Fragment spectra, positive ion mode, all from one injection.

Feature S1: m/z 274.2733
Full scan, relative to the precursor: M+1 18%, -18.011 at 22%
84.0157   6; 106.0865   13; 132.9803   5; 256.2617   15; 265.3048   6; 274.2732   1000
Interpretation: Ion formula C16H36NO2+; adduct and structure open. tR 1416 s. Energy setting: 25.

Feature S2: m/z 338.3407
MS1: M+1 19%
75.0215   234; 81.0704   256 "C6H9+"; 83.0856   279 "C6H11+"; 88.1120   277 "C5H14N+"; 301.2147   530; 301.2463   247; 303.3053   349 "C22H39+ (loss of H2O + NH3)"; 338.3411   1000 "precursor"
Interpretation: Best ion formula, uncertain: C22H44NO+. Confidence 0.82. tR 1416 s. Energy setting: 25.

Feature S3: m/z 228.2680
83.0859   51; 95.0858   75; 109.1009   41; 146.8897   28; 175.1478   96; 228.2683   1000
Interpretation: Ion formula C15H34N+; adduct and structure open. A better scan would help confirm this. The spectrum may be mixed. tR 1415 s. Energy setting: 25.

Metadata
Organism: Mus musculus
Acquired on: Thermo Q Exactive Plus Orbitrap
Method: positive mode, reversed phase C18
Treatment: 24 h fasting, no NAC
Material: liver
Genotype: wild type
This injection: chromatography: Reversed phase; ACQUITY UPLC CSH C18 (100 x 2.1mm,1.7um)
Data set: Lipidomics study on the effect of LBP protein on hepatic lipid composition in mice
